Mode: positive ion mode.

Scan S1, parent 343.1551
105.013   91 / 105.031   267 / 139.149   74 / 163.007   145 / 163.075   999 C10H11O2+ /
175.078   74 / 180.079   109 / 192.192   84 / 247.246   102 / 255.190   74 /
258.225   49 / 325.241   63 / 328.289   69 / 341.163   53 / 341.230   86 /
341.272   81
[M+H]+ of C20H22O5; a weak lead is Di(propylene glycol) dibenzoate, CC(COCC(C)OC(=O)c1ccccc1)OC(=O)c1ccccc1 or something close to it. This scan alone may not settle the call. RT 7.2 min.
Chance of each structure for C20H22O5 [M+H]+: Di(propylene glycol) dibenzoate, CC(COCC(C)OC(=O)c1ccccc1)OC(=O)c1ccccc1: 0.44 | 3-(3-benzoyloxypropoxy)propyl benzoate, O=C(OCCCOCCCOC(=O)c1ccccc1)c1ccccc1: 0.04 | 2-(2-benzoyloxypropoxy)propyl benzoate, CC(COC(=O)c1ccccc1)OCC(C)OC(=O)c1ccccc1: 0.04 | not listed: 0.48

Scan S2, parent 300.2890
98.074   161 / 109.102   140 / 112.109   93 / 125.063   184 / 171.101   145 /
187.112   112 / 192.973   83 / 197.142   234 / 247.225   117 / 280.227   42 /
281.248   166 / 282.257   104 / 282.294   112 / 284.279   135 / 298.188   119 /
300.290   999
Ion formula C18H38NO2+; adduct and structure open. This scan alone may not settle the call. RT 7.2 min.

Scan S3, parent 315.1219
105.032   426 C7H5O+ / 149.003   161 / 149.018   108 / 149.058   999 C9H9O2+ / 150.053   75 /
187.113   147 C13H15O+ / 191.093   77 / 225.183   128 / 281.233   51 / 313.248   91
Tentatively Diethylene glycol dibenzoate, O=C(OCCOCCOC(=O)c1ccccc1)c1ccccc1 (C18H18O5, [M+H]+). RT 7.3 min.
Chance of each structure for C18H18O5 [M+H]+: Diethylene glycol dibenzoate, O=C(OCCOCCOC(=O)c1ccccc1)c1ccccc1: 0.54 | not listed: 0.46

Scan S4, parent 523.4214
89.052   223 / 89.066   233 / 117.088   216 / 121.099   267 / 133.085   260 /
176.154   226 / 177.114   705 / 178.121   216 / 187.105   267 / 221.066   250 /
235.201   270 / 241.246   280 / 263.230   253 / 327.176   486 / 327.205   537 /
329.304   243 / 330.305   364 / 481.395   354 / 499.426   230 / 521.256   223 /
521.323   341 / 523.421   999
Tentative composition C28H59O8+. The call may need more than this one scan. Much of the strong signal is not assigned to this ion. RT 7.3 min.

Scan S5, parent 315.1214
105.009   95 / 105.035   103 C7H5O+ / 129.094   107 / 133.037   75 / 148.967   56 /
149.037   483 / 149.061   999 C9H9O2+ / 150.055   242 / 177.180   53 / 211.142   59 /
247.228   46 / 255.208   106 / 255.234   58 / 269.202   80 / 276.852   90 /
297.174   53 / 297.259   45 / 313.137   112 / 313.241   56
Tentatively Diethylene glycol dibenzoate, O=C(OCCOCCOC(=O)c1ccccc1)c1ccccc1 (C18H18O5, [M+H]+). This scan alone may not settle the call. RT 7.3 min.
Chance of each structure for C18H18O5 [M+H]+: Diethylene glycol dibenzoate, O=C(OCCOCCOC(=O)c1ccccc1)c1ccccc1: 0.53 | not listed: 0.47

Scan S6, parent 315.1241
97.108   128 / 105.029   82 / 106.040   46 / 107.075   119 / 127.115   112 /
148.981   104 / 149.061   999 C9H9O2+ / 150.064   185 / 193.095   104 / 199.150   143 C15H19+ /
219.134   143 / 270.182   95 / 279.240   79
Tentatively Diethylene glycol dibenzoate, O=C(OCCOCCOC(=O)c1ccccc1)c1ccccc1 (C18H18O5, [M+H]+). This scan alone may not settle the call. RT 7.4 min.
Chance of each structure for C18H18O5 [M+H]+: Diethylene glycol dibenzoate, O=C(OCCOCCOC(=O)c1ccccc1)c1ccccc1: 0.70 | not listed: 0.30

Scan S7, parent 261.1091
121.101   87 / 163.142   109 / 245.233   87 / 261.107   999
Ion formula C13H18NaO4+; adduct and structure open. Another ion of the same compound would help confirm this. RT 7.4 min.

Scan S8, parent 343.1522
105.032   315 C7H5O+ / 109.082   116 / 158.105   65 / 163.031   95 / 163.076   999 C10H11O2+ /
163.162   55 / 164.081   398 / 181.136   59 / 192.168   47 / 217.166   122 /
226.164   89 / 249.163   122 / 269.225   118 / 287.259   100 / 305.265   104 /
323.235   69 / 324.308   158 / 325.234   93 / 341.202   73 / 341.273   77
Tentatively Di(propylene glycol) dibenzoate, CC(COCC(C)OC(=O)c1ccccc1)OC(=O)c1ccccc1 (C20H22O5, [M+H]+). This scan alone may not settle the call. RT 7.4 min.
Chance of each structure for C20H22O5 [M+H]+: Di(propylene glycol) dibenzoate, CC(COCC(C)OC(=O)c1ccccc1)OC(=O)c1ccccc1: 0.52 | 2-(2-benzoyloxypropoxy)propyl benzoate, CC(COC(=O)c1ccccc1)OCC(C)OC(=O)c1ccccc1: 0.05 | 3-(2-benzoyloxypropoxy)propyl benzoate, CC(COCCCOC(=O)c1ccccc1)OC(=O)c1ccccc1: 0.03 | not listed: 0.40

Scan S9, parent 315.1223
105.030   100 / 115.963   75 / 116.987   62 / 125.141   105 / 133.107   70 /
149.060   999 C9H9O2+ / 150.059   93 / 151.063   105 / 155.175   87 / 197.184   67 /
210.136   105 / 253.199   137 / 255.234   93 / 279.198   83 / 313.276   62
Tentatively Diethylene glycol dibenzoate, O=C(OCCOCCOC(=O)c1ccccc1)c1ccccc1 (C18H18O5, [M+H]+). RT 7.4 min.
Chance of each structure for C18H18O5 [M+H]+: Diethylene glycol dibenzoate, O=C(OCCOCCOC(=O)c1ccccc1)c1ccccc1: 0.57 | not listed: 0.43

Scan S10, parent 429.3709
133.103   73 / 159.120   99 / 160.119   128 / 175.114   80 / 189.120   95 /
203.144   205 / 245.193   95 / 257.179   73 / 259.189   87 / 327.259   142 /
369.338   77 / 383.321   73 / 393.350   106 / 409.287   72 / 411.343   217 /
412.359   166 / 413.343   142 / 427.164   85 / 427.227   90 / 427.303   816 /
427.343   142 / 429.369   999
Tentative composition C29H49O2+. This scan alone may not settle the call. Much of the strong signal is not assigned to this ion. RT 7.5 min.

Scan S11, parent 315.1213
105.036   107 / 149.060   999 C9H9O2+ / 150.071   109 / 151.104   82 / 161.139   78 /
199.113   101 C14H15O+ / 247.163   71 / 269.229   42 / 296.305   130 / 297.272   53 /
313.240   86 / 313.282   172
Tentatively Diethylene glycol dibenzoate, O=C(OCCOCCOC(=O)c1ccccc1)c1ccccc1 (C18H18O5, [M+H]+). RT 7.5 min.
Chance of each structure for C18H18O5 [M+H]+: Diethylene glycol dibenzoate, O=C(OCCOCCOC(=O)c1ccccc1)c1ccccc1: 0.57 | not listed: 0.43

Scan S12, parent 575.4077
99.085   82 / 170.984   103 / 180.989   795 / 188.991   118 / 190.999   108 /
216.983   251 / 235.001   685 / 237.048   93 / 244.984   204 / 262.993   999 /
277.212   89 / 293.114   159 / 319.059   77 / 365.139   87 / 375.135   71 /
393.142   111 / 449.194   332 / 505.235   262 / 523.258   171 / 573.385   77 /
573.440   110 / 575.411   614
Formula: undetermined. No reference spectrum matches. RT 7.5 min.

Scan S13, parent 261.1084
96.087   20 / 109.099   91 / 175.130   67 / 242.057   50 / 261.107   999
Ion formula C13H18NaO4+; adduct and structure open. Another ion of the same compound would help confirm this. RT 7.5 min.

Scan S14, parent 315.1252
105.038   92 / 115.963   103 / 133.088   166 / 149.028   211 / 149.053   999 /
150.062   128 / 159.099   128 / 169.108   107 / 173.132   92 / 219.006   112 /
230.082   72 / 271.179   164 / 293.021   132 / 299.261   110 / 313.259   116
Tentative composition C18H19O5+. This scan alone may not settle the call. Much of the strong signal is not assigned to this ion. RT 7.5 min.

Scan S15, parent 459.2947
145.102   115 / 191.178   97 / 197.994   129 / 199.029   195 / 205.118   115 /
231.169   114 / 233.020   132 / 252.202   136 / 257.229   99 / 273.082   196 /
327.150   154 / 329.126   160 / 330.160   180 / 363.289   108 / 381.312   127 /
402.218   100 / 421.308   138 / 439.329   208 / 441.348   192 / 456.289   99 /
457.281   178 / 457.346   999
Tentative composition C24H43O8+. This scan alone may not settle the call. Much of the strong signal is not assigned to this ion. RT 7.5 min.

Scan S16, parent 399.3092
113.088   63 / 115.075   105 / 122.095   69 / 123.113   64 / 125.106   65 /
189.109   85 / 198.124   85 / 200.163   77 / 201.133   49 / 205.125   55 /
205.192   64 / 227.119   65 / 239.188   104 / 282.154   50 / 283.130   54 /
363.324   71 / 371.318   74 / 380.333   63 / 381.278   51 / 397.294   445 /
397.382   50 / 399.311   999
Tentative composition C23H43O5+. This scan alone may not settle the call. RT 7.5 min.

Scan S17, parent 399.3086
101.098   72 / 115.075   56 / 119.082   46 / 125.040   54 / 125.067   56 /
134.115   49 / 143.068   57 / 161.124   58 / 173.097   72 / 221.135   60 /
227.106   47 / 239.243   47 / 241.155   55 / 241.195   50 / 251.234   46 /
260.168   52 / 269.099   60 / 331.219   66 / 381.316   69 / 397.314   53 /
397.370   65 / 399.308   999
Tentative composition C23H43O5+. This scan alone may not settle the call. RT 7.5 min.

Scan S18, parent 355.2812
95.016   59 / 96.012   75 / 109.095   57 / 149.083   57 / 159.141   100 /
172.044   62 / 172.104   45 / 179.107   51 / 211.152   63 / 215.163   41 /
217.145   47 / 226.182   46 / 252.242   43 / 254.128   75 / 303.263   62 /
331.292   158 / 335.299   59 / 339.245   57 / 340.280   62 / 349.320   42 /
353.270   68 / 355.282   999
Tentative composition C21H39O4+. This scan alone may not settle the call. RT 7.6 min.

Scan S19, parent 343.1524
99.079   86 / 105.035   251 / 137.093   80 / 163.053   148 C13H7+ / 163.076   999 C10H11O2+ /
163.153   43 / 164.077   367 / 167.187   75 / 169.125   50 / 227.115   94 /
237.220   47 / 247.165   43 / 283.158   50 / 288.272   42 / 305.186   71 /
305.248   47 / 327.215   51 / 341.293   143
Tentatively Di(propylene glycol) dibenzoate, CC(COCC(C)OC(=O)c1ccccc1)OC(=O)c1ccccc1 (C20H22O5, [M+H]+). This scan alone may not settle the call. RT 7.6 min.
Chance of each structure for C20H22O5 [M+H]+: Di(propylene glycol) dibenzoate, CC(COCC(C)OC(=O)c1ccccc1)OC(=O)c1ccccc1: 0.57 | 2-(2-benzoyloxypropoxy)propyl benzoate, CC(COC(=O)c1ccccc1)OCC(C)OC(=O)c1ccccc1: 0.07 | 3-(3-benzoyloxypropoxy)propyl benzoate, O=C(OCCCOCCCOC(=O)c1ccccc1)c1ccccc1: 0.06 | not listed: 0.30

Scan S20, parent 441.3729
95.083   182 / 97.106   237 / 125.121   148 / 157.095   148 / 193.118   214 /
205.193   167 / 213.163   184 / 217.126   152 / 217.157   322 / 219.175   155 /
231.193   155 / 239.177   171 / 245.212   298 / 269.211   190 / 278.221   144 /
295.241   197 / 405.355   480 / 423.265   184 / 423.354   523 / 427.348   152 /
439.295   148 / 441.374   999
Tentative composition C30H49O2+. Much of the strong signal is not assigned to this ion. RT 7.6 min.

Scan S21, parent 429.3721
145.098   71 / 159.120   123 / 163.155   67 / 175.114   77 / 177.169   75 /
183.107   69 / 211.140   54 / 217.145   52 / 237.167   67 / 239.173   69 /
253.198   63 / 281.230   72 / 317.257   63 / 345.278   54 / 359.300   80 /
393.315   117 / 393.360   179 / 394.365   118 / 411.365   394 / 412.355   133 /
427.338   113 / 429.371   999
Tentative composition C29H49O2+. RT 7.6 min.

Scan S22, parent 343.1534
86.098   47 / 95.083   44 / 96.094   44 / 105.032   254 C7H5O+ / 121.093   56 /
148.092   46 / 149.134   44 C11H17+ / 163.075   999 C10H11O2+ / 164.080   149 / 209.121   50 /
277.292   50 / 281.278   47 / 288.275   47 / 291.254   41 / 317.164   54 /
323.195   52 / 324.328   46 / 325.308   41 / 331.206   44 / 341.204   87 /
341.254   74 / 341.294   52
Tentatively Di(propylene glycol) dibenzoate, CC(COCC(C)OC(=O)c1ccccc1)OC(=O)c1ccccc1 (C20H22O5, [M+H]+). RT 7.6 min.
Chance of each structure for C20H22O5 [M+H]+: Di(propylene glycol) dibenzoate, CC(COCC(C)OC(=O)c1ccccc1)OC(=O)c1ccccc1: 0.63 | 2-(2-benzoyloxypropoxy)propyl benzoate, CC(COC(=O)c1ccccc1)OCC(C)OC(=O)c1ccccc1: 0.09 | 3-(3-benzoyloxypropoxy)propyl benzoate, O=C(OCCCOCCCOC(=O)c1ccccc1)c1ccccc1: 0.06 | not listed: 0.22

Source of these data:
Organism: Homo sapiens
MS platform: maXis
This injection: material: skin swab; method: reverse phase C18, positive ESI, maXis II; clinical group: deceased; extract: 80% methanol; treatment: decomposition of donor body outdoors
Study: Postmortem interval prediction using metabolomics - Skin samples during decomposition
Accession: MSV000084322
